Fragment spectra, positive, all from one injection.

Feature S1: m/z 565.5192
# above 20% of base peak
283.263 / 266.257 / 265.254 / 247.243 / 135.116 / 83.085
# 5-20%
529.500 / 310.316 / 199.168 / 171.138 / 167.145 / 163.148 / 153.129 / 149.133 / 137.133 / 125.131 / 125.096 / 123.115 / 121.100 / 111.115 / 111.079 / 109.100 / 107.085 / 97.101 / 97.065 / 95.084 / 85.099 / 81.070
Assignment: Ion formula C36H69O4+; adduct and structure open. A better scan would help confirm this. Retention 7.3 min.

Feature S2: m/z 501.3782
# above 20% of base peak
483.368 / 313.274 / 245.138 [C12H21O5+] / 227.128 [C12H19O4+] / 189.112 [C9H17O4+] / 125.098 / 97.101 [C7H13+]
# 5-20%
484.380 / 314.277 / 247.155 / 239.233 / 228.131 / 209.079 [C11H13O4+] / 187.097 / 171.103 / 126.102 / 117.073 / 93.071 / 85.099 / 83.085 [C6H11+] / 83.047 / 81.067
# below 5%
499.380 / 315.271 / 309.277 [C20H37O2+] / 185.125 / 161.092 / 95.086 [C7H11+]
Assignment: Ion formula C28H53O7+; adduct and structure open. A better scan would help confirm this. Estimated probability 0.98. Retention 7.4 min.

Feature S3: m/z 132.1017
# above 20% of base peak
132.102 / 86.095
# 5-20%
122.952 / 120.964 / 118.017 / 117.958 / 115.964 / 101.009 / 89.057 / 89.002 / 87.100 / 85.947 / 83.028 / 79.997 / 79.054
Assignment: Ion formula C6H14NO2+; adduct and structure open. Retention 7.6 min.

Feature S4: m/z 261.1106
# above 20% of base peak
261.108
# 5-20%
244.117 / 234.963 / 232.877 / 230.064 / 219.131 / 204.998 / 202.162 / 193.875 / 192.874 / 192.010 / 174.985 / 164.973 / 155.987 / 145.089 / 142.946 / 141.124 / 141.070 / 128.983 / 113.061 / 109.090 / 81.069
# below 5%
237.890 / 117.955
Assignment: By mass alone: 141.070 C11H9+, 81.069 C6H9+. Retention 7.4 min.

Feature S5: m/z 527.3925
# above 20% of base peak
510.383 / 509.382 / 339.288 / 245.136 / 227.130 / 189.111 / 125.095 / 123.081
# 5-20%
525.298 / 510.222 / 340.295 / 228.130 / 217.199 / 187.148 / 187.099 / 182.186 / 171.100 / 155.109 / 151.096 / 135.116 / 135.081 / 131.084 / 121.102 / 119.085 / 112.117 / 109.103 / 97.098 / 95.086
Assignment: By mass alone: 135.116 C10H15+, 131.084 C10H11+, 119.085 C9H11+. Retention 7.6 min.

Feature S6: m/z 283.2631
# above 20% of base peak
265.254 / 248.246 / 247.242 / 209.189 [C14H25O+ (C4H10O lost)] / 195.174 [C13H23O+ (C5H12O lost)] / 191.176 / 177.166 / 167.142 [C11H19O+] / 163.148 / 149.133 [C11H17+] / 143.105 [C8H15O2+] / 139.111 [C9H15O+] / 135.116 [C10H15+] / 125.132 [C9H17+] / 125.096 [C8H13O+] / 121.102 / 111.115 / 111.080 [C7H11O+] / 109.101 [C8H13+] / 107.084 [C8H11+] / 101.059 [C5H9O2+] / 99.118 / 97.101 [C7H13+] / 97.065 [C6H9O+] / 95.085 [C7H11+] / 85.100 [C6H13+] / 83.085 [C6H11+] / 81.070 [C6H9+]
Assignment: Ion formula C18H35O2+; adduct and structure open. Possibly formed in the source. Estimated probability 1.00. Retention 7.3 min.

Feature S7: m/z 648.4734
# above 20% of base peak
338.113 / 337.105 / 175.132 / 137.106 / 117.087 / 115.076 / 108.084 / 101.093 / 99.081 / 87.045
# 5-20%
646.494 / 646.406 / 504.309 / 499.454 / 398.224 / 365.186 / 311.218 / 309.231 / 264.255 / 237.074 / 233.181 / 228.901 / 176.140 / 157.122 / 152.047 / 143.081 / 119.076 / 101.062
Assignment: By mass alone: 157.122 C9H17O2+, 143.081 C6H11N2O2+. Retention 7.7 min.

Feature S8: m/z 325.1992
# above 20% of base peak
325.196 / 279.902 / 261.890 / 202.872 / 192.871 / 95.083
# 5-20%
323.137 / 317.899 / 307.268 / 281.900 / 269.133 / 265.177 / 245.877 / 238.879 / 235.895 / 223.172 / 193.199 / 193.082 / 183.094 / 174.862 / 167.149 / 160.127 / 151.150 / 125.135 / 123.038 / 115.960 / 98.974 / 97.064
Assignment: Tentative composition C16H30NaO5+. The call may need more than this one scan. Some main peaks are unassigned, so the spectrum may be mixed. Retention 7.7 min.

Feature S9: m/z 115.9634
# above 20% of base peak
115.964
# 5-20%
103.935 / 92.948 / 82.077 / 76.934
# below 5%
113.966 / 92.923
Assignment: Likely inorganic or metal-containing ion. Estimated probability 0.65. Retention 7.5 min.

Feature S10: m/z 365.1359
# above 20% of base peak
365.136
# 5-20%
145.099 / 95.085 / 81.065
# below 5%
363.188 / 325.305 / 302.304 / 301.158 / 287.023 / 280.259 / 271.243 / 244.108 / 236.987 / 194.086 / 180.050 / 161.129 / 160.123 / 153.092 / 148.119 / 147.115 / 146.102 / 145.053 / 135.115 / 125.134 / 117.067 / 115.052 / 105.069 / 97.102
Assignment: Tentative composition C20H22NaO5+. Retention 7.6 min.

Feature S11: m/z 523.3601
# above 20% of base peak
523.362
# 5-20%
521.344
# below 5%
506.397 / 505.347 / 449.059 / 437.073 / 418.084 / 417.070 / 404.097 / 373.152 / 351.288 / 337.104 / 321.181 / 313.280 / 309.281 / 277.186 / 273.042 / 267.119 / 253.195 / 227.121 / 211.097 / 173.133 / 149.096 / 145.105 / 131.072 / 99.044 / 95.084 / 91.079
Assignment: By mass alone: 149.096 C10H13O+, 99.044 C5H7O2+. Retention 7.4 min.

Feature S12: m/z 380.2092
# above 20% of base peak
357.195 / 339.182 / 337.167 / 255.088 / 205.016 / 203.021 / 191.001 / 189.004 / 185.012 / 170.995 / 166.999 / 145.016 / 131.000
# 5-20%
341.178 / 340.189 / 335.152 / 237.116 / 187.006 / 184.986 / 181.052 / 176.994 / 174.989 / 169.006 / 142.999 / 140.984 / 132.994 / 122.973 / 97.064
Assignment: Likely metal adduct ion. Estimated probability 0.67. Retention 7.4 min.

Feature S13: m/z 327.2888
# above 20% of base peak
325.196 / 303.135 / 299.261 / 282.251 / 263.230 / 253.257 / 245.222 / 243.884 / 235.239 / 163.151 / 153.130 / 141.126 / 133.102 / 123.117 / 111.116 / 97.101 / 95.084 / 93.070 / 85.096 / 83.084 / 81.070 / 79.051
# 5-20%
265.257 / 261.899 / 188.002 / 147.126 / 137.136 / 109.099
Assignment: Tentative composition C20H39O3+. Some main peaks are unassigned, so the spectrum may be mixed. Retention 7.4 min.

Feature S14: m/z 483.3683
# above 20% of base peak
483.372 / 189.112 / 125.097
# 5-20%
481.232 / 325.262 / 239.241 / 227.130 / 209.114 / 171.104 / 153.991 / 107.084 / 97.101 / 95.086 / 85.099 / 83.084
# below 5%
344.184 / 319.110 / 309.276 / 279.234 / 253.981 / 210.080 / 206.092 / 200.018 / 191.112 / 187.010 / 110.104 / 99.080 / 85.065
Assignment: By mass alone: 97.101 C7H13+, 85.065 C5H9O+. Retention 7.5 min.

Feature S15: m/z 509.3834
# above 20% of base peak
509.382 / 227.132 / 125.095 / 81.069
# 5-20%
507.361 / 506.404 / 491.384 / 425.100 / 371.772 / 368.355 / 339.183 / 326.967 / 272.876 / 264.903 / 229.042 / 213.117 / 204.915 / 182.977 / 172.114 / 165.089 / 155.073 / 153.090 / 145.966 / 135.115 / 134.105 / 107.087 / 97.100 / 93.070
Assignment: Tentative composition C30H53O6+. Retention 7.6 min.

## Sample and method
Species: Homo sapiens
Instrument: maXis
Clinical group: vaginal birth
Extract: 90% EtOH
Material: stool
Treatment: antibiotic use within <6 months
Project: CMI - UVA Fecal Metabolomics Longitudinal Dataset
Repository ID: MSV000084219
